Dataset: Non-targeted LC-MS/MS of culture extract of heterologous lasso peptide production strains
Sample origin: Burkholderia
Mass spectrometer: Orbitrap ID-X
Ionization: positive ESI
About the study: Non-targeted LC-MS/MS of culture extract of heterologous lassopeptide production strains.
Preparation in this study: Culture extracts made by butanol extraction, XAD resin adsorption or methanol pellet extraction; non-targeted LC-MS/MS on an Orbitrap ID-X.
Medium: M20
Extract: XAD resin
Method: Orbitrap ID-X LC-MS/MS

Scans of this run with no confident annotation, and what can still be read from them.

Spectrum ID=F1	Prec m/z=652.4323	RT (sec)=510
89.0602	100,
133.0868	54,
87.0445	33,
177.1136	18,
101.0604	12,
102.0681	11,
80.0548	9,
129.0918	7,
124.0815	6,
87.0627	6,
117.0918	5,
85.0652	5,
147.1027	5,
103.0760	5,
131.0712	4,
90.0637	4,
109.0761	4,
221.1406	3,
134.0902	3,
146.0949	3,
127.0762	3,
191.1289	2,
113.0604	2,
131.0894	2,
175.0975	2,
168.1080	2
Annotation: Fragments with one fitting formula: 101.0604 C5H9O2+, 89.0602 C4H9O2+, 87.0445 C4H7O2+, 85.0652 C5H9O+. Formula: undetermined. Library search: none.

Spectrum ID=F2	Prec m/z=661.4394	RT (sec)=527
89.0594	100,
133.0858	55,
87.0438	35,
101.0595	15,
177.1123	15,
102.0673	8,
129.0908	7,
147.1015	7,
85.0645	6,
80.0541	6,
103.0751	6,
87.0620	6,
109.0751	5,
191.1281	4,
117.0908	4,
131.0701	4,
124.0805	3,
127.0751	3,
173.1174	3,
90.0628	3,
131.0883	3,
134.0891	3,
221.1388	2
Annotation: Fragments with one fitting formula: 147.1015 C7H15O3+, 129.0908 C7H13O2+, 103.0751 C5H11O2+, 89.0594 C4H9O2+, 87.0438 C4H7O2+. Formula: undetermined. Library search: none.

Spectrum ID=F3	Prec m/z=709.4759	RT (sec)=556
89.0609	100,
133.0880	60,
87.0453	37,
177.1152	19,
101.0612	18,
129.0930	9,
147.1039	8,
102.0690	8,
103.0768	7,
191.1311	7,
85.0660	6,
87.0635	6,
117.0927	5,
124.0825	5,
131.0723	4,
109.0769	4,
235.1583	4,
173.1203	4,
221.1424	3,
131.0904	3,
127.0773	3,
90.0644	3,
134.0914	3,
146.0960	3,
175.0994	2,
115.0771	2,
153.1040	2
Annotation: Best ion formula, uncertain: C38H71NaO8P+. This ion alone may not settle the call.

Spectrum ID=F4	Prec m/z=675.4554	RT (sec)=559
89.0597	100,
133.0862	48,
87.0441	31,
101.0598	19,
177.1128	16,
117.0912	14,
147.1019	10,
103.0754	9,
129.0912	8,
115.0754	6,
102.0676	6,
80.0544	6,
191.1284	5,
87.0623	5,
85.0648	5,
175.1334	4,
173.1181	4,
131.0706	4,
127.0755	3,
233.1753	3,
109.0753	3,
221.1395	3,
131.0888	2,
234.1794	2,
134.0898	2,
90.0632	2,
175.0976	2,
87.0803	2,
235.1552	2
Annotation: Fragments with one fitting formula: 147.1019 C7H15O3+, 129.0912 C7H13O2+, 117.0912 C6H13O2+, 115.0754 C6H11O2+, 103.0754 C5H11O2+, 101.0598 C5H9O2+, 89.0597 C4H9O2+, 87.0441 C4H7O2+. Formula: undetermined. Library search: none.

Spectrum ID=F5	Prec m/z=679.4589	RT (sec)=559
679.4594	100 <precursor>,
89.0593	81 <C4H9O2+>,
133.0855	40,
87.0437	26 <C4H7O2+>,
101.0593	13 <C5H9O2+>,
177.1119	10 <C8H17O4+>,
147.1012	6 <C7H15O3+>,
129.0907	5 <C7H13O2+>,
103.0748	5 <C5H11O2+>,
102.0673	5,
85.0644	5 <C5H9O+>,
80.0539	4,
90.0628	4,
87.0618	3,
109.0750	3,
191.1274	3,
134.0888	3,
131.0699	2,
131.0883	2,
178.1154	2,
88.0473	2,
124.0802	2,
127.0752	2,
131.1062	2,
115.0748	2,
173.1168	2
Annotation: [M+Na]+ of C33H68O12; a weak lead is PPG (11), CC(O)COC(C)COC(C)COC(C)COC(C)COC(C)COC(C)COC(C)COC(C)COC(C)COC(C)CO or something close to it. This ion alone may not settle the call.

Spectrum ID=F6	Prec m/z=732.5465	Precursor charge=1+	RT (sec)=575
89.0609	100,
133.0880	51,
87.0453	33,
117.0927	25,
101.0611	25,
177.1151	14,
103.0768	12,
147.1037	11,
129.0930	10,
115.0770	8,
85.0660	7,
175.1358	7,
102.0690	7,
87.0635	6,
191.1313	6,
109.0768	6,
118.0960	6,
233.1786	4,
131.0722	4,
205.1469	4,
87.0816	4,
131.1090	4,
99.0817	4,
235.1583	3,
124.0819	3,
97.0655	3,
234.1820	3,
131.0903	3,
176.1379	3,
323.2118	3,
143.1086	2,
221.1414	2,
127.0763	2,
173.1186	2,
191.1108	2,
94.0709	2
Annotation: The ion is C36H78NO13+. This scan alone may not settle the call.

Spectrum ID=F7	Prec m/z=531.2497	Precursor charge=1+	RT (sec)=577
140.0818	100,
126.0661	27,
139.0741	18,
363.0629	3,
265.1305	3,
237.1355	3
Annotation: Fragments with one fitting formula: 140.0818 C6H10N3O+, 126.0661 C5H8N3O+. Formula: undetermined. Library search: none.

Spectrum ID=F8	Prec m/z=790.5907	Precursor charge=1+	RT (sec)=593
117.0909	100 <C6H13O2+>,
175.1330	58 <C9H19O3+>,
233.1751	44 <C12H25O4+>,
115.0753	29 <C6H11O2+>,
291.2173	13 <C15H31O5+>,
790.5863	9 <precursor>,
97.0647	8 <C6H9O+>,
349.2585	7 <C18H37O6+>,
99.0803	6 <C6H11O+>,
101.0960	6 <C6H13O+>,
87.0439	3,
407.3029	3,
173.1173	3,
309.2275	3,
773.5627	3,
133.0858	3,
157.1223	2,
251.1868	2,
465.3417	2,
159.1376	2
Annotation: [M+NH4]+ of C39H80O14; best candidate, uncertain: CC(O)COC(C)COC(C)COC(C)COC(C)COC(C)COC(C)COC(C)COC(C)COC(C)COC(C)COC(C)COC(C)CO.
Chance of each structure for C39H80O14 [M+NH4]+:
  55% CC(O)COC(C)COC(C)COC(C)COC(C)COC(C)COC(C)COC(C)COC(C)COC(C)COC(C)COC(C)COC(C)CO
  45% not listed

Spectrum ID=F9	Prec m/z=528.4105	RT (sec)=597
89.0602	100 <C4H9O2+>,
133.0868	61,
85.1016	24 <C6H13+>,
71.0859	22 <C5H11+>,
177.1137	13,
511.3893	9,
371.2317	9,
87.0446	8 <C4H7O2+>,
83.0860	7 <C6H11+>,
117.0918	6 <C6H13O2+>,
73.0651	4 <C4H9O+>,
221.1406	4,
273.2455	4,
327.2047	3,
99.1174	3,
283.1788	3,
141.1648	3,
229.2186	3,
528.4175	2,
73.0288	2
Annotation: Likely CCCCCCCCCCOCCOCCOCCOCCOCCOCCOCCOCCO or a close isomer (C26H54O9, [M+NH4]+). Likely class: Organooxygen compounds.
Chance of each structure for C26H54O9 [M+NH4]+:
  71% CCCCCCCCCCOCCOCCOCCOCCOCCOCCOCCOCCO
  29% not listed

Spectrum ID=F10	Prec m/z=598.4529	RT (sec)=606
89.0596	100 <C4H9O2+>,
87.0439	66 <C4H7O2+>,
103.0388	60 <C4H7O3+>,
133.0858	50,
157.1224	38 <C9H17O2+>,
99.0803	36 <C6H11O+>,
115.0753	28 <C6H11O2+>,
117.0910	26 <C6H13O2+>,
177.1122	23 <C8H17O4+>,
264.1819	19,
211.2065	19 <C14H27O+>,
220.1547	16 <C10H22NO4+>,
80.0542	15,
132.1020	14,
176.1287	13 <C8H18NO3+>,
101.0960	13 <C6H13O+>,
81.0699	12 <C6H9+>,
131.0700	10 <C6H11O3+>,
102.0676	9,
233.1750	9 <C12H25O4+>,
97.0647	8 <C6H9O+>,
103.0754	8 <C5H11O2+>,
101.0596	7 <C5H9O2+>,
124.0803	7,
85.1010	7 <C6H13+>,
221.1393	6 <C10H21O5+>,
147.0663	6,
114.0917	5,
175.1333	5 <C9H19O3+>,
371.2290	5 <C16H35O9+>,
162.1623	5,
563.1856	5,
194.1395	4 <C8H20NO4+>,
235.1183	4 <C10H19O6+>
Annotation: Best ion formula, uncertain: C30H64NO10+.
Chance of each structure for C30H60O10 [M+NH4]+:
  12% C=CCOCC(C)OCC(C)OCC(C)OCC(C)OCC(C)OCC(C)OCC(C)OCC(C)OCC(C)O (in silico)
  88% not listed

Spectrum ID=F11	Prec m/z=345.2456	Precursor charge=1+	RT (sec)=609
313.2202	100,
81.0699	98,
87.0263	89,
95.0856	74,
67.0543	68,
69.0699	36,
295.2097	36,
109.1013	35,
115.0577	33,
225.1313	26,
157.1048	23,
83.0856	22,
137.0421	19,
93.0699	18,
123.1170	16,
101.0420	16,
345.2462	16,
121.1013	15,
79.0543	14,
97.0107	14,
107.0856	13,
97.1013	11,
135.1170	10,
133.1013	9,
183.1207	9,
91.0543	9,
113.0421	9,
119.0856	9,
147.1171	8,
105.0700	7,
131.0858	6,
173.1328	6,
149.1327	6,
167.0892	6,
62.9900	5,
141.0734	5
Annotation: Fragments with one fitting formula: 135.1170 C10H15+, 131.0858 C10H11+, 123.1170 C9H15+, 121.1013 C9H13+, 119.0856 C9H11+, 109.1013 C8H13+, 107.0856 C8H11+, 105.0700 C8H9+, 97.1013 C7H13+, 95.0856 C7H11+, 93.0699 C7H9+, 91.0543 C7H7+, 83.0856 C6H11+, 81.0699 C6H9+, 79.0543 C6H7+, 69.0699 C5H9+, 67.0543 C5H7+. Ranked ion formulas (unconfirmed): C19H37O3S+ (score 0.31, explains 96%). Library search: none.

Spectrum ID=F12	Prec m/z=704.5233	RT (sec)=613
563.5143	100 <C33H72O4P+ (loss of C5H3NO4)>,
89.0609	29,
133.0880	25,
95.0868	13,
81.0709	10,
177.1152	10,
87.0453	8,
109.1027	7,
199.1287	6,
83.0866	5,
294.2849	4,
155.1014	4,
97.1025	4,
102.0689	4,
135.1188	4,
121.1029	4,
563.4063	3,
221.1420	3,
123.1186	3,
563.3582	3,
117.0926	3,
93.0711	2,
313.2793	2,
124.0824	2,
325.2802	2,
149.1349	2
Annotation: Likely formula C38H74NO8P ([M+H]+, ion C38H75NO8P+).
Chance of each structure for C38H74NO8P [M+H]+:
  11% CCCCCCCCCCCCCCCC(=O)OCC(COP(=O)(O)OCCN)OC(=O)CCCCCCCC1CC1CCCCCC
  5% CCCCCCCCCCCCCCCC(=O)OC(COC(=O)CCCCCCCC1CC1CCCCCC)COP(=O)(O)OCCN
  84% not listed

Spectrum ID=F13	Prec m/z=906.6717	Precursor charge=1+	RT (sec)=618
117.0909	100 <C6H13O2+>,
175.1328	60 <C9H19O3+>,
233.1749	35 <C12H25O4+>,
115.0752	27 <C6H11O2+>,
906.6663	14 <precursor>,
291.2168	11 <C15H31O5+>,
97.0646	7 <C6H9O+>,
99.0803	6 <C6H11O+>,
349.2581	6 <C18H37O6+>,
101.0960	5 <C6H13O+>,
157.1222	4 <C9H17O2+>,
407.3013	3,
251.1854	3,
309.2268	2,
159.1379	2,
173.1171	2,
889.6404	2
Annotation: [M+NH4]+ of C45H92O16; a weak lead is CC(O)COC(C)COC(C)COC(C)COC(C)COC(C)COC(C)COC(C)COC(C)COC(C)COC(C)COC(C)COC(C)COC(C)COC(C)CO or something close to it. Likely class: Organooxygen compounds.
Chance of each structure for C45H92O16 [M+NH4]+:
  45% CC(O)COC(C)COC(C)COC(C)COC(C)COC(C)COC(C)COC(C)COC(C)COC(C)COC(C)COC(C)COC(C)COC(C)COC(C)CO
  55% not listed

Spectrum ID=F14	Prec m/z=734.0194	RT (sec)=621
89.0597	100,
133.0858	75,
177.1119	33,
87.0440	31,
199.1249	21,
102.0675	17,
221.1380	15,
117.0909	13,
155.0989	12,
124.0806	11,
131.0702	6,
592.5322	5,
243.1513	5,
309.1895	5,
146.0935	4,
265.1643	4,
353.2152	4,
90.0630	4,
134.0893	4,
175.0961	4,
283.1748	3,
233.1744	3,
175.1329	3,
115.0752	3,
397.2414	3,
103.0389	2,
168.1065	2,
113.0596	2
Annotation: Fragments with one fitting formula: 131.0702 C6H11O3+, 117.0909 C6H13O2+, 89.0597 C4H9O2+, 87.0440 C4H7O2+. Formula: undetermined. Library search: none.

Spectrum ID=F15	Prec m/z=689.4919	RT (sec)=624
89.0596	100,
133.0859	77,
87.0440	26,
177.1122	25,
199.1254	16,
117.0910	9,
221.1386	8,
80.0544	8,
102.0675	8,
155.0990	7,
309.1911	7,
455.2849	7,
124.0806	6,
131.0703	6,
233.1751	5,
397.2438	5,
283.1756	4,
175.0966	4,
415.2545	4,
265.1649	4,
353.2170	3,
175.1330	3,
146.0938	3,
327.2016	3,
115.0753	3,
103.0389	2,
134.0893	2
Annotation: Fragments with one fitting formula: 131.0703 C6H11O3+, 117.0910 C6H13O2+, 89.0596 C4H9O2+, 87.0440 C4H7O2+. Formula: undetermined. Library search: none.

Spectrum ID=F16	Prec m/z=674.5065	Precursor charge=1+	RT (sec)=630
89.0595	100 <C4H9O2+>,
133.0859	65,
117.0909	23 <C6H13O2+>,
87.0439	22 <C4H7O2+>,
85.1010	18 <C6H13+>,
177.1124	15 <C8H17O4+>,
459.2816	13 <C20H43O11+>,
175.1332	10 <C9H19O3+>,
233.1754	6 <C12H25O4+>,
115.0752	6 <C6H11O2+>,
131.0703	4 <C6H11O3+>,
503.3085	4,
674.5095	4 <precursor>,
221.1387	4 <C10H21O5+>,
175.0966	3,
283.1754	3,
103.0752	2,
80.0543	2,
101.0596	2,
327.2022	2
Annotation: [M+NH4]+ of C33H68O12; a weak lead is CCCCCCCCCCCOCCOCCOCCOCCOCCOCCOCCOCCOCCOCCOCCO or something close to it. Likely class: Organooxygen compounds.
Chance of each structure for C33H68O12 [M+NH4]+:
  59% CCCCCCCCCCCOCCOCCOCCOCCOCCOCCOCCOCCOCCOCCOCCO
  41% not listed
